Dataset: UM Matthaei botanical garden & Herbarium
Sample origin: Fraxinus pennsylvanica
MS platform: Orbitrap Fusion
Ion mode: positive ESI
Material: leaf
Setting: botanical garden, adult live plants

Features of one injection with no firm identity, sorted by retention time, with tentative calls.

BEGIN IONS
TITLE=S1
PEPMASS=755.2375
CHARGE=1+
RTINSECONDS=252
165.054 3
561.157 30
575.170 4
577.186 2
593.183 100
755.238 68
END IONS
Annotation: Precursor loses C6H10O5 to 593.183. Best ion formula, uncertain: C32H44NaO19+.

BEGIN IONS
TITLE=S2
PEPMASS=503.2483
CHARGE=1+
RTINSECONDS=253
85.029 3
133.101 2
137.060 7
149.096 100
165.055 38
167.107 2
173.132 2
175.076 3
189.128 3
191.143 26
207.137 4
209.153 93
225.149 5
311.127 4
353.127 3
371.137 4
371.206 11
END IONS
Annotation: Precursor loses C5H8O4 to 371.206. Likely formula C24H38O11 ([M+H]+, ion C24H39O11+). Class: Fatty Acyls.

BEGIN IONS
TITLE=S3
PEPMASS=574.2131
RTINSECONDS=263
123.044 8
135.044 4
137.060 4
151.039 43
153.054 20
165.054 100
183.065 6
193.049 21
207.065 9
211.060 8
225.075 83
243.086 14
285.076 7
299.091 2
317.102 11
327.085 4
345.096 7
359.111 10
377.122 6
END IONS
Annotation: [M+NH4]+ of C25H32O14; a weak lead is CC=C1C(OC2OC(CO)C(O)C(O)C2O)OC=C(C(=O)OC)C1CC(=O)OCC(O)c1ccc(O)c(O)c1 or something close to it. Class: Prenol lipids.
Chance of each structure for C25H32O14 [M+NH4]+: CC=C1C(OC2OC(CO)C(O)C(O)C2O)OC=C(C(=O)OC)C1CC(=O)OCC(O)c1ccc(O)c(O)c1 0.33 | something else 0.67

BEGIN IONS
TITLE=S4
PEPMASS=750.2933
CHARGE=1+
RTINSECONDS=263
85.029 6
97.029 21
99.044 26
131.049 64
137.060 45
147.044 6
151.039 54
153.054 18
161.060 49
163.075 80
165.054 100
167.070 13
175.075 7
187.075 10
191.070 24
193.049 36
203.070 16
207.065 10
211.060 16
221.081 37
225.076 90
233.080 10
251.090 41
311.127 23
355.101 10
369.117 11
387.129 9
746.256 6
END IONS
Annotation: Best ion formula, uncertain: C36H48NO16+. A better scan would help confirm this.

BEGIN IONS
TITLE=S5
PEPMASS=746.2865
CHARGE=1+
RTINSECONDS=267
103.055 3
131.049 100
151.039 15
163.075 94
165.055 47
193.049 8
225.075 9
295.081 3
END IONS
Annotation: [M+NH4]+ of C33H44O18; a weak lead is CC=C1C(OC2OC(CO)C(O)C(O)C2O)OC=C(C(=O)OC)C1CC(=O)OCC1OC(Oc2ccc(C=CCO)cc2OC)C(O)C(O)C1O or something close to it. Class: Saccharolipids.
Chance of each structure for C33H44O18 [M+NH4]+: CC=C1C(OC2OC(CO)C(O)C(O)C2O)OC=C(C(=O)OC)C1CC(=O)OCC1OC(Oc2ccc(C=CCO)cc2OC)C(O)C(O)C1O 0.51 | something else 0.49

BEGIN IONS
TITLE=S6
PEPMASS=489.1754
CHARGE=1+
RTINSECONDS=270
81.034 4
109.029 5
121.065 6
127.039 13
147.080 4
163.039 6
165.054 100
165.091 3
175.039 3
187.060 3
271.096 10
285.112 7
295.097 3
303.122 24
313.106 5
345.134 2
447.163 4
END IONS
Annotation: Likely formula C25H28O10 ([M+H]+, ion C25H29O10+). A better scan would help confirm this.

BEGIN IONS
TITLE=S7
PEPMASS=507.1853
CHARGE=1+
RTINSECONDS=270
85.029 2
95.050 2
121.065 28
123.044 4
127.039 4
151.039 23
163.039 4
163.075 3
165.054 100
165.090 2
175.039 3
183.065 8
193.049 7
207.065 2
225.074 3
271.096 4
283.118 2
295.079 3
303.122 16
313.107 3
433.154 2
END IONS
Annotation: [M+H-H2O]+ of C25H32O12; a weak lead is Ligstroside, CC=C1C(OC2OC(CO)C(O)C(O)C2O)OC=C(C(=O)OC)C1CC(=O)OCCc1ccc(O)cc1 or something close to it. Class: Prenol lipids.

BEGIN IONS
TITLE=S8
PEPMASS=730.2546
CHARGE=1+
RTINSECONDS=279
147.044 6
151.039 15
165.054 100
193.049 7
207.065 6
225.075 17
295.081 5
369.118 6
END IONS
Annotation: Assigned ions: 225.075 C11H13O5+, 193.049 C10H9O4+, 165.054 C9H9O3+, 151.039 C8H7O3+. Best ion formula, uncertain: C32H44NO18+.
